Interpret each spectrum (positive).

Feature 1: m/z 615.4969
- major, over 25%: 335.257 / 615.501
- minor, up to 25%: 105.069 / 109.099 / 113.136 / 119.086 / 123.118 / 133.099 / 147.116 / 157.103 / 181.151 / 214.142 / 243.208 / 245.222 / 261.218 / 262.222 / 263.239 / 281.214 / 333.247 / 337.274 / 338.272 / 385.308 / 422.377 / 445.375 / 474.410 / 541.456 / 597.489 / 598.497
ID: Ion C39H67O5+, likely [M+H]+ of C39H66O5; structure open. Observed at 12.6 min.

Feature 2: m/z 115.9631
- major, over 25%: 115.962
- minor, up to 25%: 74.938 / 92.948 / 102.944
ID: Reads as inorganic or metal-containing ion. This scan alone may not settle the call. Observed at 12.6 min.

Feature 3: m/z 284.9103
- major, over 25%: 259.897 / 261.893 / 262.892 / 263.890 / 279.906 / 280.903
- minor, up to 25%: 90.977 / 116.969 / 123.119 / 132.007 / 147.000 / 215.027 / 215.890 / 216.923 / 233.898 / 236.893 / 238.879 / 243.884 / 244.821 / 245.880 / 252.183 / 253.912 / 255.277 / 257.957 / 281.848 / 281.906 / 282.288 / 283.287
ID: Reads as inorganic or metal-containing ion. Observed at 12.6 min.

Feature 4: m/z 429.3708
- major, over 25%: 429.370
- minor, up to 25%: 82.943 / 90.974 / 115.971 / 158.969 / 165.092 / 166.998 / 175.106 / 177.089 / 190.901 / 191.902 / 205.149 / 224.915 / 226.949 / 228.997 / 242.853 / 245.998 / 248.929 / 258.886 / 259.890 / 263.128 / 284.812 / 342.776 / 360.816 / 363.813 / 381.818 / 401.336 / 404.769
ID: The ion is C29H49O2+. This scan alone may not settle the call. Observed at 12.6 min.

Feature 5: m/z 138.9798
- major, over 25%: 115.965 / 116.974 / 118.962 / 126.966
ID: Reads as inorganic or metal-containing ion. Observed at 12.7 min.

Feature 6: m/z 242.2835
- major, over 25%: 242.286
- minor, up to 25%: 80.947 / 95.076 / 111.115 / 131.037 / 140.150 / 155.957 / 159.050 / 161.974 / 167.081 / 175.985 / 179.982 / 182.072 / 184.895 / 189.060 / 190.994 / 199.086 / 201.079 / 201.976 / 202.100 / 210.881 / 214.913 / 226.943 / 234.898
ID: Best ion formula, uncertain: C16H36N+. Observed at 12.8 min.

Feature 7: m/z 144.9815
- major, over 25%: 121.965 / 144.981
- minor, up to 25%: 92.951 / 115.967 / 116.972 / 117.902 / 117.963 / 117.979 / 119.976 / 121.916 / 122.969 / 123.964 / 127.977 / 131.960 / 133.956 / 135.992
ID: Reads as inorganic or metal-containing ion. Observed at 12.8 min.

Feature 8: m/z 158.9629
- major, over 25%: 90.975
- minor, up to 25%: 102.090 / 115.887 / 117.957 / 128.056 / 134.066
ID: Reads as inorganic or metal-containing ion. Observed at 12.9 min.

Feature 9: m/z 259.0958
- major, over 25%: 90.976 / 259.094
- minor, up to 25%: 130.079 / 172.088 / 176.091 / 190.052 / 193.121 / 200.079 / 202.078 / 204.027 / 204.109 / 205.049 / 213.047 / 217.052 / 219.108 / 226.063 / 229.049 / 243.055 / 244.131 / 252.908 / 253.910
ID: The ion is C15H15O4+. This scan alone may not settle the call. Observed at 12.9 min.

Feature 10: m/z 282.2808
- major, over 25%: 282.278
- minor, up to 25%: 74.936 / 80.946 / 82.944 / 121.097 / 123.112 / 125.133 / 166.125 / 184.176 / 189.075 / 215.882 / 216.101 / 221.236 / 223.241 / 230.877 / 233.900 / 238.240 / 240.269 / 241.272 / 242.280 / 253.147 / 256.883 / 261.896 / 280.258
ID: Best ion formula, uncertain: C18H36NO+. This scan alone may not settle the call. Observed at 13.1 min.

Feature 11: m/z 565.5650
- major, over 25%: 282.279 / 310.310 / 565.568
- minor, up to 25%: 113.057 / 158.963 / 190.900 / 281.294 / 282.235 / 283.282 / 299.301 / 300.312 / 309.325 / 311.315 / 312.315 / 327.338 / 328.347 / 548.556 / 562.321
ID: [M+H]+ of C36H72N2O2; probably N-[2-(hexadecanoylamino)ethyl]octadecanamide, CCCCCCCCCCCCCCCCCC(=O)NCCNC(=O)CCCCCCCCCCCCCCC or a near isomer. Observed at 13.1 min.
Candidates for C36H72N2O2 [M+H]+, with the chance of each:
N-[2-(hexadecanoylamino)ethyl]octadecanamide, CCCCCCCCCCCCCCCCCC(=O)NCCNC(=O)CCCCCCCCCCCCCCC (0.72)
not listed (0.28)
Fragment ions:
565.568 C36H73N2O2+ precursor
327.338 C20H43N2O+
310.310 C20H40NO+
309.325 C20H41N2+
282.279 C18H36NO+
281.294 C18H37N2+

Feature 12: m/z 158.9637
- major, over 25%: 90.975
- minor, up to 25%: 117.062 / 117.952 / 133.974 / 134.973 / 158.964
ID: Reads as salt cluster ion (C2H2O4Na3+). This scan alone may not settle the call. Observed at 13.3 min.

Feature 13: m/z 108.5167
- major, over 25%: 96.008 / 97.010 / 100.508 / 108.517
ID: Reads as inorganic or metal-containing ion. This scan alone may not settle the call. Observed at 13.3 min.

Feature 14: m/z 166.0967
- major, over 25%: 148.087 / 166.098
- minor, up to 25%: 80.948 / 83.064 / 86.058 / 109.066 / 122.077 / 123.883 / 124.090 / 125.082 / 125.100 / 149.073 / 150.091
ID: Best ion formula, uncertain: C8H12N3O+. This scan alone may not settle the call. Observed at 13.3 min.

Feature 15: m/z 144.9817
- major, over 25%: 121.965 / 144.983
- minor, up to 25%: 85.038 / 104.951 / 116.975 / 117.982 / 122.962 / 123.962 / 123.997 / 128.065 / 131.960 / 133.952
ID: Reads as inorganic or metal-containing ion. Observed at 13.4 min.

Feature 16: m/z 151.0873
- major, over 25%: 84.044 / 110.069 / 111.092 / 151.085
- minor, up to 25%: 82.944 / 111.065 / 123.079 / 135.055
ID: Best ion formula, uncertain: C8H11N2O+. This scan alone may not settle the call. Observed at 13.5 min.

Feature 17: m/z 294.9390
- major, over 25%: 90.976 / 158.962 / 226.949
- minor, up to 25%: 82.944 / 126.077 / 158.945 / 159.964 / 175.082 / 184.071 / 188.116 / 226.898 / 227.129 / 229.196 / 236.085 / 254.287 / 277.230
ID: Reads as inorganic or metal-containing ion. Observed at 13.5 min.

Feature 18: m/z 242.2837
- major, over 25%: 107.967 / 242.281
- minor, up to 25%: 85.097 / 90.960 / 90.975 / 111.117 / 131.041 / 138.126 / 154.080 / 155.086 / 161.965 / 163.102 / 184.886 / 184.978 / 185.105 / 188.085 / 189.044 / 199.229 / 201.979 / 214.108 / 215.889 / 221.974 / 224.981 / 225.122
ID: Unknown. Observed at 13.5 min.

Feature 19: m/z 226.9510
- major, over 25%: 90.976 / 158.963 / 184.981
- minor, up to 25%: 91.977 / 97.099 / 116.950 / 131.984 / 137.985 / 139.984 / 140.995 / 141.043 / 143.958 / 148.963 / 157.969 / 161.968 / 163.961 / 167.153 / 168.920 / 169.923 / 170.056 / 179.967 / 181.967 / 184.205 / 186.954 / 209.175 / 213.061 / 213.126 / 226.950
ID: Reads as inorganic or metal-containing ion. Observed at 13.5 min.

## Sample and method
Source: Citrus sinensis
Mass spectrometer: maXis 4G
Preparation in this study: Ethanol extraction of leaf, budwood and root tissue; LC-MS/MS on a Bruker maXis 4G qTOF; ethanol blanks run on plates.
Run details: material: Budwood; disease rating: 2.5; genotype: rootstock 897 (Cleo x Flying Dragon Trifoliate); setting: orchard grove; health: Survivor; strain: Ruby Red scion; extract: ethanol
Study: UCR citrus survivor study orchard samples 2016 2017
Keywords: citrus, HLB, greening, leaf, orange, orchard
